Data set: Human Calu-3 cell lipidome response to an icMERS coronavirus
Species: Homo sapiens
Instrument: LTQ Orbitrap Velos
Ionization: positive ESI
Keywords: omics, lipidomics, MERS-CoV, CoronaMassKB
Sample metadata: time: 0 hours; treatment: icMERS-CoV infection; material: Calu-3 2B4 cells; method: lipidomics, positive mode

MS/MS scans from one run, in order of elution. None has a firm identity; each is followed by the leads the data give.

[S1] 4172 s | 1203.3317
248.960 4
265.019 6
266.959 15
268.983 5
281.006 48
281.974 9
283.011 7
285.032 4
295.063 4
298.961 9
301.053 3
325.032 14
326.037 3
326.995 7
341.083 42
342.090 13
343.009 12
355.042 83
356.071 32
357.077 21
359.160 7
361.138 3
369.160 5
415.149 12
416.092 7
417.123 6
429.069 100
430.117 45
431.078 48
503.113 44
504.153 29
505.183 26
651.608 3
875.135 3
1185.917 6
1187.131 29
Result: Reads as siloxane background ion. This scan alone may not settle the call.

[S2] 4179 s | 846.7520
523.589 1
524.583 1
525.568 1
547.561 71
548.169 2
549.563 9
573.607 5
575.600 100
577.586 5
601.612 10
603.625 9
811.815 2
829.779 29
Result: Best ion formula, uncertain: C53H100NO6+. This scan alone may not settle the call.

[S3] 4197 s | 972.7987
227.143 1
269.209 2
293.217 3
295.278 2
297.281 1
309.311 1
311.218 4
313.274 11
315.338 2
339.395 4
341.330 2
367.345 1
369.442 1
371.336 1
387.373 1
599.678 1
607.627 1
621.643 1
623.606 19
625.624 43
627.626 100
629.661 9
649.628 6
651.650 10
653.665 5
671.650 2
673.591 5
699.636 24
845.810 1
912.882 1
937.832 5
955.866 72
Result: Best ion formula, uncertain: C63H106NO6+. Class: Glycerolipids.
Peak formulas, by exact mass: 313.274 = C19H37O3+; 627.626 = C40H83O4+; 629.661 = C44H85O+; 649.628 = C46H81O+; 673.591 = C47H77O2+

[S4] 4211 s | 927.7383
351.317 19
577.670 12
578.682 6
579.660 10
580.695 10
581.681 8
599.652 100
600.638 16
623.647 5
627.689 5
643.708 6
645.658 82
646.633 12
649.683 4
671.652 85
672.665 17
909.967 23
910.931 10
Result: Ion formula C59H100NaO6+; adduct and structure open. This scan alone may not settle the call.

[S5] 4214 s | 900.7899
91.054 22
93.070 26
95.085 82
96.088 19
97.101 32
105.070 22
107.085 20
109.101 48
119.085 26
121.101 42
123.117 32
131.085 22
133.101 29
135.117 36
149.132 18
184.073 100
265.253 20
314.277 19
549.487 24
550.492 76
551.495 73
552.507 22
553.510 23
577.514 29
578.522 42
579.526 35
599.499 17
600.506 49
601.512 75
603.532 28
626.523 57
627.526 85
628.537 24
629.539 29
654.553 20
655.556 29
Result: Small ions: 149.132 C11H17+, 135.117 C10H15+, 133.101 C10H13+, 131.085 C10H11+, 123.117 C9H15+, 121.101 C9H13+, 119.085 C9H11+, 109.101 C8H13+, 107.085 C8H11+, 105.070 C8H9+, 97.101 C7H13+, 95.085 C7H11+, 93.070 C7H9+, 91.054 C7H7+. Often a marker: 91.054 (benzyl or tropylium); isomers are possible. No confident formula. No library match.

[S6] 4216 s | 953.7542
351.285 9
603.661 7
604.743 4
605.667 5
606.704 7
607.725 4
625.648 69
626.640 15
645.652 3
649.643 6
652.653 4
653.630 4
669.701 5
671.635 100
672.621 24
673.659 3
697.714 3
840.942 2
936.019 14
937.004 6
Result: Best ion formula, uncertain: C61H102NaO6+.
Peak formulas, by exact mass: 351.285 = C20H40NaO3+; 625.648 = C41H85O3+; 671.635 = C45H83O3+; 672.621 = C48H80O+•

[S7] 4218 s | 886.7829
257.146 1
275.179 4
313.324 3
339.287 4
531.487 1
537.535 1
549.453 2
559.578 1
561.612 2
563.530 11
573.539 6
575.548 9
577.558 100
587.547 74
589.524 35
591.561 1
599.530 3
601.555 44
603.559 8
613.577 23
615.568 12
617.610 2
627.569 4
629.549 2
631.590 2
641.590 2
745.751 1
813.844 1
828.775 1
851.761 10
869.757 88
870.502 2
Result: Best ion formula, uncertain: C56H104NO6+. Class: Glycerolipids.
Peak formulas, by exact mass: 275.179 = C21H23+; 577.558 = C41H71N+•; 601.555 = C40H73O3+; 613.577 = C38H77O5+; 615.568 = C41H75O3+; 869.757 = C56H101O6+ (loss of NH3)

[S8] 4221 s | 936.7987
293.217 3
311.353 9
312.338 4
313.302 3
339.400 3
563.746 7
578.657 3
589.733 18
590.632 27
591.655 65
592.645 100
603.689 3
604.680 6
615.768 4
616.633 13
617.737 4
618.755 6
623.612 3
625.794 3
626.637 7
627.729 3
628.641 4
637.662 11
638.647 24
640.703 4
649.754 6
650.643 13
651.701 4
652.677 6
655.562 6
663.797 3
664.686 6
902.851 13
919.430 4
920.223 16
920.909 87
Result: Best ion formula, uncertain: C60H106NO6+.
